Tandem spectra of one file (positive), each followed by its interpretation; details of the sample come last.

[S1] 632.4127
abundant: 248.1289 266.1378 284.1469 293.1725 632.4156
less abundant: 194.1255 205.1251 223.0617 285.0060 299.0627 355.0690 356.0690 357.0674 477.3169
Tentative composition C36H58NO8+. A better scan would help confirm this. It comes off at 8.2 min.

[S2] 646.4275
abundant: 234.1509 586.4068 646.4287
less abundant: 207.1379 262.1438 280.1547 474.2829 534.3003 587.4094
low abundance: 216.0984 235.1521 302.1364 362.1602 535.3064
Tentative composition C35H61NNaO8+. A better scan would help confirm this. It comes off at 8.2 min.
Assigned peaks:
m/z 207.1379 C13H19O2+
m/z 216.0984 C11H15NNaO2+
m/z 262.1438 C15H20NO3+
m/z 280.1547 C15H22NO4+
m/z 302.1364 C15H21NNaO4+
m/z 474.2829 C25H41NNaO6+ (C10H20O2 lost)
m/z 586.4068 C33H57NNaO6+ (C2H4O2 lost)
m/z 646.4287 C35H61NNaO8+ (precursor)

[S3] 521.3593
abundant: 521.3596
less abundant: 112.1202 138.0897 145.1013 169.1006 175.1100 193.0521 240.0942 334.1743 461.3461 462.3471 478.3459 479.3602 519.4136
Tentative composition C32H50NaO4+. It comes off at 8.3 min.

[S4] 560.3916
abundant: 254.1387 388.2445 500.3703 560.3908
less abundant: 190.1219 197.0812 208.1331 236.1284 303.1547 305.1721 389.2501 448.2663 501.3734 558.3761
Ion C31H55NNaO6+, likely [M+Na]+ of C31H55NO6; structure open. It comes off at 8.3 min.
Assigned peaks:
m/z 190.1219 C12H16NO+
m/z 197.0812 C10H13O4+
m/z 208.1331 C12H18NO2+
m/z 236.1284 C13H18NO3+
m/z 254.1387 C13H20NO4+
m/z 305.1721 C16H26NaO4+
m/z 388.2445 C21H35NNaO4+ (C10H20O2 lost)
m/z 448.2663 C23H39NNaO6+ (C8H16 lost)
m/z 500.3703 C29H51NNaO4+ (C2H4O2 lost)
m/z 560.3908 C31H55NNaO6+ (precursor)

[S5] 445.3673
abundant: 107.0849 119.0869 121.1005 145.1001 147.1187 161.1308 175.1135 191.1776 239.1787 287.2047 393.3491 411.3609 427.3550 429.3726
Tentative composition C29H49O3+. A better scan would help confirm this. It comes off at 8.3 min.

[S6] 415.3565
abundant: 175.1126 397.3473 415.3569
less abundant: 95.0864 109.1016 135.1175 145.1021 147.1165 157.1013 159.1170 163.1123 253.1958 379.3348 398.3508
Ion C28H47O2+, likely [M+H]+ of C28H46O2; structure open. Likely class: Steroids and steroid derivatives. It comes off at 8.4 min.
Assigned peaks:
m/z 95.0864 C7H11+
m/z 109.1016 C8H13+
m/z 135.1175 C10H15+
m/z 147.1165 C11H15+
m/z 157.1013 C12H13+
m/z 159.1170 C12H15+
m/z 163.1123 C11H15O+
m/z 379.3348 C28H43+ (2 H2O lost)
m/z 397.3473 C28H45O+ (H2O lost)
m/z 415.3569 C28H47O2+ (precursor)
Chance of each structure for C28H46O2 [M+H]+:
0.17 CC(C)C(C)CCC(C)C1CCC2C3C(C=O)=C4CC(O)CCC4(C)C3CCC12C
0.12 7-Ketocampesterol, CC(C)C(C)CCC(C)C1CCC2C3C(=O)C=C4CC(O)CCC4(C)C3CCC12C
0.03 CCC(CCCC1CCC2C3C(=O)C=C4CC(O)CCC4(C)C3CCC12C)C(C)C
0.68 not listed

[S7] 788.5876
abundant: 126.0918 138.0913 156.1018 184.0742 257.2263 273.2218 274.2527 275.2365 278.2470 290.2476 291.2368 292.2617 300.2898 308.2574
Low-mass fragments fit 156.1018 C8H14NO2+, 138.0913 C8H12NO+, 126.0918 C7H12NO+. Formula: undetermined. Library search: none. It comes off at 8.4 min.

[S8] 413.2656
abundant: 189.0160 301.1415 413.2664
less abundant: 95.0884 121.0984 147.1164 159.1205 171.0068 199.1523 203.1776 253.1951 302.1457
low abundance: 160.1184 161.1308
[M+Na]+ of C24H38O4; a weak lead is Dioctyl Phthalate, CCCCCCCCOC(=O)c1ccccc1C(=O)OCCCCCCCC or something close to it. Likely class: Benzene and substituted derivatives. It comes off at 8.4 min.
Assigned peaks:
m/z 147.1164 C11H15+
m/z 189.0160 C8H6NaO4+
m/z 253.1951 C19H25+ (C5H13NaO4 lost)
m/z 301.1415 C16H22NaO4+ (C8H16 lost)
m/z 413.2664 C24H38NaO4+ (precursor)
Chance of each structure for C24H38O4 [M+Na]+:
0.34 Dioctyl Phthalate, CCCCCCCCOC(=O)c1ccccc1C(=O)OCCCCCCCC
0.30 Diisooctyl phthalate, CC(C)CCCCCOC(=O)c1ccccc1C(=O)OCCCCCC(C)C
0.05 CCCCCCC(C)OC(=O)c1ccccc1C(=O)OC(C)CCCCCC
0.31 not listed

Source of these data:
Source: Atta texana
Mass spectrometer: maXis
Study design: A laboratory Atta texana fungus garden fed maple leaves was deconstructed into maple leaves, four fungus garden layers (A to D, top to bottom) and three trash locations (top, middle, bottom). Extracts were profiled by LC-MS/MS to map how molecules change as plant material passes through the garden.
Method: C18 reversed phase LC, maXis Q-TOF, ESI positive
Setting: fungus garden layer C
Material: fungus garden
Extract: dichloromethane-methanol (2:1)
Title: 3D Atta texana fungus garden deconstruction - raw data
Tags: Atta texana, Fungus-growing Atta texana
Accession: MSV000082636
